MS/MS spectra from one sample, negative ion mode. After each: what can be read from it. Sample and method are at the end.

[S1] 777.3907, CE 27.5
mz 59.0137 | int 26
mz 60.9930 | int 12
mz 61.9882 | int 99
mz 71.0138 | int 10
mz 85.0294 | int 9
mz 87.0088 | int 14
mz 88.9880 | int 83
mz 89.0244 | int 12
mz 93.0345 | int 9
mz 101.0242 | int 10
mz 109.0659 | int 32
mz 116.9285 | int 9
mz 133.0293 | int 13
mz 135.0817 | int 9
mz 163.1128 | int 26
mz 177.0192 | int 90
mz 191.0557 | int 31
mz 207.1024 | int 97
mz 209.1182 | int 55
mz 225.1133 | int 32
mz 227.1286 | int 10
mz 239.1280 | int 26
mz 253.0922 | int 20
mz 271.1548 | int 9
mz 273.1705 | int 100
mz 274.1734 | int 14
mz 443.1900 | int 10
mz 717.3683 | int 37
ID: Fragments with one fitting formula: 163.1128 C11H15O-, 135.0817 C9H11O-, 109.0659 C7H9O-, 101.0242 C4H5O3-, 93.0345 C6H5O-, 89.0244 C3H5O3-, 87.0088 C3H3O3-, 85.0294 C4H5O2-, 71.0138 C3H3O2-, 59.0137 C2H3O2-.

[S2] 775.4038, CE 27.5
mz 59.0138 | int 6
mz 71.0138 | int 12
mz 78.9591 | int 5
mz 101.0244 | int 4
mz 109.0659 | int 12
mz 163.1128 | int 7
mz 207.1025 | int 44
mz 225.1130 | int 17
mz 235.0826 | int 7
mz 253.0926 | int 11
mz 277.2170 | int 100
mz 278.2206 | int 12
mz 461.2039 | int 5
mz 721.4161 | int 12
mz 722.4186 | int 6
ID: Fragments with one fitting formula: 163.1128 C11H15O-, 109.0659 C7H9O-, 71.0138 C3H3O2-, 59.0138 C2H3O2-.

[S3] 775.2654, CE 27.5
mz 59.0138 | int 35 | id C2H3O2-
mz 69.0345 | int 34 | id C4H5O-
mz 71.0138 | int 27 | id C3H3O2-
mz 85.0294 | int 5 | id C4H5O2-
mz 89.0244 | int 26 | id C3H5O3-
mz 93.0346 | int 9 | id C6H5O-
mz 97.0295 | int 46 | id C5H5O2-
mz 101.0244 | int 13 | id C4H5O3-
mz 113.0244 | int 10 | id C5H5O3-
mz 119.0349 | int 8 | id C4H7O4-
mz 123.0452 | int 9 | id C7H7O2-
mz 149.0607 | int 19 | id C9H9O2-
mz 167.0712 | int 7 | id C9H11O3-
mz 193.0504 | int 42 | id C10H9O4-
mz 373.1136 | int 100 | id C16H21O10-
mz 374.1173 | int 10
ID: Ion formula probably C34H47O20-.

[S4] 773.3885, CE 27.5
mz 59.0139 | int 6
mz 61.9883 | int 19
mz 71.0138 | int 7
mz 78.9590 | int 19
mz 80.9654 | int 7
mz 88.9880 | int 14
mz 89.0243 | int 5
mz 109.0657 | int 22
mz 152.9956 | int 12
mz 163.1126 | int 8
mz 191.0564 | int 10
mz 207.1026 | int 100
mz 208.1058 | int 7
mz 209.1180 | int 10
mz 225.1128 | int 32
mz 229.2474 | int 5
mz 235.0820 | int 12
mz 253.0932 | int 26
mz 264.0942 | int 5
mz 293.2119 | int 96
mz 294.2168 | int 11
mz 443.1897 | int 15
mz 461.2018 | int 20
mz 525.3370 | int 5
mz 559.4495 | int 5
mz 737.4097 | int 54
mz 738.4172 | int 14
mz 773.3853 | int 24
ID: Fragments with one fitting formula: 89.0243 C3H5O3-, 71.0138 C3H3O2-, 59.0139 C2H3O2-.

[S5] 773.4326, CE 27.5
mz 59.0138 | int 5 | id C2H3O2-
mz 71.0138 | int 4 | id C3H3O2-
mz 83.0503 | int 5 | id C5H7O-
mz 171.1027 | int 5 | id C9H15O3-
mz 209.1181 | int 100 | id C12H17O3-
mz 210.1215 | int 7
mz 211.1337 | int 13 | id C12H19O3-
mz 227.1287 | int 14 | id C12H19O4-
mz 229.1443 | int 10 | id C12H21O4-
mz 235.0819 | int 7 | id C9H15O7-
mz 253.0928 | int 19 | id C9H17O8-
mz 291.1967 | int 4 | id C18H27O3-
mz 309.2068 | int 8 | id C18H29O4-
mz 327.2174 | int 58 | id C18H31O5-
mz 328.2206 | int 6
ID: Ion formula probably C39H65O15-.

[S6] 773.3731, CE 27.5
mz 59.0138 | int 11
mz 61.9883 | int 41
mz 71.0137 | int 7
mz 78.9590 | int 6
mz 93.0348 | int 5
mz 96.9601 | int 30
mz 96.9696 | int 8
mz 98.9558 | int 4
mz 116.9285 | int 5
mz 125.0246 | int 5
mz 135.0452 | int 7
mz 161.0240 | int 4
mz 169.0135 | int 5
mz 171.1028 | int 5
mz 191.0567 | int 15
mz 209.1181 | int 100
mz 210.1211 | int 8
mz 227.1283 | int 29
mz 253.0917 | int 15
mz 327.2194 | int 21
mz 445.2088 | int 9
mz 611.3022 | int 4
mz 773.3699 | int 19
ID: Fragments with one fitting formula: 171.1028 C9H15O3-, 71.0137 C3H3O2-, 59.0138 C2H3O2-.

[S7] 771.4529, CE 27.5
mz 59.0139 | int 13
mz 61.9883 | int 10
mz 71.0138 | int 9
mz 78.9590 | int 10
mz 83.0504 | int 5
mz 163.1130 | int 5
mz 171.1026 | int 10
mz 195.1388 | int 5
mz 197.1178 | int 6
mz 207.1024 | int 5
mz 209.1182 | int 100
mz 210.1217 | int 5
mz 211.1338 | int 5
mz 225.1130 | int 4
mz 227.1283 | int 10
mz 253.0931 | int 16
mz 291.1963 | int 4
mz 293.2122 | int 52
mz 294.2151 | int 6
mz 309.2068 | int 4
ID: Fragments with one fitting formula: 163.1130 C11H15O-, 71.0138 C3H3O2-, 59.0139 C2H3O2-.

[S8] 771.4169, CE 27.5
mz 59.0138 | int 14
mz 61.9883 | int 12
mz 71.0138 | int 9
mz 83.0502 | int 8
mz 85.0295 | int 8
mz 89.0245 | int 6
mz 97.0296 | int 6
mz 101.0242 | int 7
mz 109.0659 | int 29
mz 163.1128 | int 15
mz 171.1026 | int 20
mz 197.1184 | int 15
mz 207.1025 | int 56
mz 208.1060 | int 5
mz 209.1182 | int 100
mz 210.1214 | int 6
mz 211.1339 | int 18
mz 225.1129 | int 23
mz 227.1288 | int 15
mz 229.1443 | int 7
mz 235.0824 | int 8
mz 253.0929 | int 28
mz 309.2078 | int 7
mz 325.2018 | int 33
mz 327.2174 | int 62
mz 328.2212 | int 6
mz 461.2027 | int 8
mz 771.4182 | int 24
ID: Fragments with one fitting formula: 163.1128 C11H15O-, 109.0659 C7H9O-, 101.0242 C4H5O3-, 97.0296 C5H5O2-, 89.0245 C3H5O3-, 85.0295 C4H5O2-, 83.0502 C5H7O-, 71.0138 C3H3O2-, 59.0138 C2H3O2-.

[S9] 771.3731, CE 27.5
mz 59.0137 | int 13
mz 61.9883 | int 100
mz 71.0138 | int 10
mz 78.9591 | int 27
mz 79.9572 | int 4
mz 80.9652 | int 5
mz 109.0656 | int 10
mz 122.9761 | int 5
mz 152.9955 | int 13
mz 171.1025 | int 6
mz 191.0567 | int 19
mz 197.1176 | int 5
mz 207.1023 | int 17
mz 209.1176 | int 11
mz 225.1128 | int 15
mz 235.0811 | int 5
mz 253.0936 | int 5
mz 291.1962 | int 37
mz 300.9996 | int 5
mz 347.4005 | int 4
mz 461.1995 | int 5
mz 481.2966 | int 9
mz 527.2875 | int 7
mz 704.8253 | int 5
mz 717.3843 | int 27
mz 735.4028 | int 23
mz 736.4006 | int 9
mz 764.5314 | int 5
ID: Fragments with one fitting formula: 71.0138 C3H3O2-, 59.0137 C2H3O2-.

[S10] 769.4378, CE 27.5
mz 59.0138 | int 14 | id C2H3O2-
mz 61.9883 | int 51
mz 71.0138 | int 16 | id C3H3O2-
mz 85.0295 | int 9 | id C4H5O2-
mz 89.0244 | int 6 | id C3H5O3-
mz 101.0244 | int 8 | id C4H5O3-
mz 113.0244 | int 6 | id C5H5O3-
mz 171.1027 | int 27 | id C9H15O3-
mz 191.0558 | int 7 | id C7H11O6-
mz 195.1394 | int 12 | id C12H19O2-
mz 197.1181 | int 7 | id C11H17O3-
mz 205.1235 | int 10 | id C13H17O2-
mz 209.1181 | int 30 | id C12H17O3-
mz 211.1340 | int 16 | id C12H19O3-
mz 223.1338 | int 100 | id C13H19O3-
mz 224.1374 | int 7
mz 225.1132 | int 7 | id C12H17O4-
mz 227.1289 | int 6 | id C12H19O4-
mz 229.1440 | int 10 | id C12H21O4-
mz 235.0823 | int 16 | id C9H15O7-
mz 253.0928 | int 28 | id C9H17O8-
mz 289.1811 | int 8 | id C18H25O3-
mz 291.1965 | int 6 | id C18H27O3-
mz 309.2068 | int 15 | id C18H29O4-
mz 327.2174 | int 92 | id C18H31O5-
mz 328.2216 | int 10
mz 459.2249 | int 14 | id C22H35O10-
mz 593.2378 | int 13
ID: Ion formula probably C40H65O14-.

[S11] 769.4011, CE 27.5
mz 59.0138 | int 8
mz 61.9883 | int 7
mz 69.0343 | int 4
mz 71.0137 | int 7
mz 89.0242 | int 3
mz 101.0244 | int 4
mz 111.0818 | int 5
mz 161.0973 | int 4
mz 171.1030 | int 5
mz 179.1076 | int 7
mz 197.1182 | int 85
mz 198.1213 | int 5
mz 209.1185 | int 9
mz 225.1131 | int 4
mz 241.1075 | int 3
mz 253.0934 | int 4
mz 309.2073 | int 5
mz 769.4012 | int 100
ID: Fragments with one fitting formula: 171.1030 C9H15O3-, 111.0818 C7H11O-, 71.0137 C3H3O2-, 59.0138 C2H3O2-.

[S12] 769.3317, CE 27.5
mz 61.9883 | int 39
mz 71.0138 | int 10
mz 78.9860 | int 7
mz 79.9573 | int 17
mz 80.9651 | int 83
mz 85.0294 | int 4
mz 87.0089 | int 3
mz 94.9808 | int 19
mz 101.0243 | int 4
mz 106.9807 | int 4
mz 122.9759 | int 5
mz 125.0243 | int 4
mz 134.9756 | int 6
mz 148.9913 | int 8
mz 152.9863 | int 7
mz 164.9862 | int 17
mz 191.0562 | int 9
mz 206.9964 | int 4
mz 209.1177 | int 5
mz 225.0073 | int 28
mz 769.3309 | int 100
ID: Fragments with one fitting formula: 85.0294 C4H5O2-, 71.0138 C3H3O2-.

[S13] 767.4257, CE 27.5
mz 71.0138 | int 9 | id C3H3O2-
mz 78.9859 | int 8 | id CH3O2S-
mz 79.9574 | int 15
mz 80.9652 | int 88 | id HO3S-
mz 94.9809 | int 18 | id CH3O3S-
mz 101.0243 | int 4 | id C4H5O3-
mz 106.9809 | int 4 | id C2H3O3S-
mz 122.9758 | int 4 | id C2H3O4S-
mz 134.9760 | int 6 | id C3H3O4S-
mz 148.9912 | int 7 | id C4H5O4S-
mz 152.9864 | int 7 | id C3H5O5S-
mz 164.9863 | int 14 | id C4H5O5S-
mz 225.0075 | int 21 | id C6H9O7S-
mz 767.4249 | int 100 | id C37H67O14S- precursor
ID: Tentatively the lipid SQDG 28:1;O2 (C37H68O14S, [M-H]-).

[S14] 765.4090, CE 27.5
mz 71.0137 | int 6 | id C3H3O2-
mz 78.9858 | int 6 | id CH3O2S-
mz 79.9573 | int 13
mz 80.9651 | int 63 | id HO3S-
mz 87.0086 | int 3 | id C3H3O3-
mz 94.9808 | int 15 | id CH3O3S-
mz 101.0243 | int 3 | id C4H5O3-
mz 122.9756 | int 3 | id C2H3O4S-
mz 125.0245 | int 3 | id C6H5O3-
mz 134.9761 | int 5 | id C3H3O4S-
mz 148.9910 | int 6 | id C4H5O4S-
mz 152.9860 | int 6 | id C3H5O5S-
mz 164.9862 | int 12 | id C4H5O5S-
mz 206.9964 | int 3 | id C6H7O6S-
mz 225.0071 | int 19 | id C6H9O7S-
mz 509.1684 | int 3
mz 765.4089 | int 100 | id C37H65O14S- precursor
ID: Ion formula probably C37H65O14S-.

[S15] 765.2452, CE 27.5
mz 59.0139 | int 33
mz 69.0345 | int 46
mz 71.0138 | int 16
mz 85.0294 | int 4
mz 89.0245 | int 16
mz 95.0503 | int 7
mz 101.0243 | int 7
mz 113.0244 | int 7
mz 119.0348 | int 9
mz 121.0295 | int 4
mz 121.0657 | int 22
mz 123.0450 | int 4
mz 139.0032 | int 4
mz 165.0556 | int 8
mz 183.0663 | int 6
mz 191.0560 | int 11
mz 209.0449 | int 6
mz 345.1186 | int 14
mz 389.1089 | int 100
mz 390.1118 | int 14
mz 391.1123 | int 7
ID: Fragments with one fitting formula: 113.0244 C5H5O3-, 101.0243 C4H5O3-, 95.0503 C6H7O-, 89.0245 C3H5O3-, 71.0138 C3H3O2-, 69.0345 C4H5O-, 59.0139 C2H3O2-.

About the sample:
Organism listed for the study: Nyssa sinensis
Mass spectrometer: Q Exactive
Title: Reference metabolome of Nyssa sinensis, several tissues, redundant spectra removed
